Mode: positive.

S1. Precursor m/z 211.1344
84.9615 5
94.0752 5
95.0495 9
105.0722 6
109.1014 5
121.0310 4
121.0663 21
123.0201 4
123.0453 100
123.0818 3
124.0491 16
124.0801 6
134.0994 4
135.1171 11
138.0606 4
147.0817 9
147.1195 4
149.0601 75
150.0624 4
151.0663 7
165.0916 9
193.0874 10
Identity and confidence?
Ion C12H19O3+, likely [M+H]+ of C12H18O3; structure open. Eluted at 189 s.

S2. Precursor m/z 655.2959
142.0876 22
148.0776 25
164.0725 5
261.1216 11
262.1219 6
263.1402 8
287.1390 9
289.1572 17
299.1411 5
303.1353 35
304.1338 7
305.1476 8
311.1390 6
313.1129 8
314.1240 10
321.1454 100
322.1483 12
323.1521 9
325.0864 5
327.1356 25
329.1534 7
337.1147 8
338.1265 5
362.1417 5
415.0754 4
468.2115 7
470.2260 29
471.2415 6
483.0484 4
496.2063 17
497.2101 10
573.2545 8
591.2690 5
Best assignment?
Fragments: 415.0754 C23H12FN2O5+, 142.0876 C7H12NO2+. Best ion formula, uncertain: C37H40FN4O6+. Eluted at 195 s.

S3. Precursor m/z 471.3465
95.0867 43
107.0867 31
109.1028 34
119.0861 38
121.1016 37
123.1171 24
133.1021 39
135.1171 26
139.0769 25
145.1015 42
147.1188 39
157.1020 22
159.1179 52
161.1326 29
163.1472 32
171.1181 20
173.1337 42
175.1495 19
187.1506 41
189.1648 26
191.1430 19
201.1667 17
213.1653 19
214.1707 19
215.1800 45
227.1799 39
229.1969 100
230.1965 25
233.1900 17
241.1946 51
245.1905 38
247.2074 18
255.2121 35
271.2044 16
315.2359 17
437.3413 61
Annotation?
Fragments: 241.1946 C18H25+, 229.1969 C17H25+, 215.1800 C16H23+, 159.1179 C12H15+. Ion C30H47O4+, likely [M+H]+ of C30H46O4; structure open. Eluted at 426 s.

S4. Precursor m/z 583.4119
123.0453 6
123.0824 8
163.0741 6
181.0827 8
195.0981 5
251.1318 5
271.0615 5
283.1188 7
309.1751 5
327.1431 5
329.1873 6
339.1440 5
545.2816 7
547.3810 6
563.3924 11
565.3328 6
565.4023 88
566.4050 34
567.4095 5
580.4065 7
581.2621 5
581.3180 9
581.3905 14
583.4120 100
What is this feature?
Losses from the precursor: H2O to 565.4023. Candidate ion formulas, none certain: C33H56N2NaO5+ (score 0.12, explains 75%). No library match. Eluted at 322 s.

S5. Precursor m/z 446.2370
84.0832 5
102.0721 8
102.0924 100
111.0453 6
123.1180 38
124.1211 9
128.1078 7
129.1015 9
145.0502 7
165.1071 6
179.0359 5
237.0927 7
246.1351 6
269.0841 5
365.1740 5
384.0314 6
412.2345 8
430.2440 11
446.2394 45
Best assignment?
Fragments: 128.1078 C7H14NO+, 123.1180 C9H15+, 102.0924 C5H12NO+. Best ion formula, uncertain: C21H36NO9+. Eluted at 181 s.
Possible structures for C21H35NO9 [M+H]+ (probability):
- CC1(C)CC(OC(=O)CCC(=O)OCCOC(=O)CCC(=O)O)CC(C)(C)N1CCO (in silico) (21%)
- other (79%)

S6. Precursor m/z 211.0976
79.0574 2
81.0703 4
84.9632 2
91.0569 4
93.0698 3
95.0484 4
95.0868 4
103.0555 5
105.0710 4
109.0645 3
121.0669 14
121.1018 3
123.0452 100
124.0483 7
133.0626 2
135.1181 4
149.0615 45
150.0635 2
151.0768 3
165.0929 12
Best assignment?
Losses from the precursor: CH2O2 to 165.0929. Assigned ions: 165.0929 C10H13O2+, 149.0615 C9H9O2+, 121.0669 C8H9O+. [M+H]+ of C11H14O4; best candidate, uncertain: O=C(O)CCCCc1cc(O)cc(O)c1. Eluted at 191 s.
Possible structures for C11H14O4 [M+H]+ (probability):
- O=C(O)CCCCc1cc(O)cc(O)c1 (58%)
- 5-34DiHydroxyPhenylValeric acid, O=C(O)CCCCc1ccc(O)c(O)c1 (6%)
- other (36%)

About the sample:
Sample origin: Rhinoceros unicornis
Instrument: maXis
Study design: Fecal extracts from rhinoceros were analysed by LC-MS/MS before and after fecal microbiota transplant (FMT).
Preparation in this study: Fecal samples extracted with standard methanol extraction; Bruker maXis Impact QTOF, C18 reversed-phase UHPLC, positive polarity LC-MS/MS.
Run details: extract: methanol; material: feces; method: maXis C18 UHPLC positive
Data set: SD Zoo - Rhino FMT - Maxis
Accession: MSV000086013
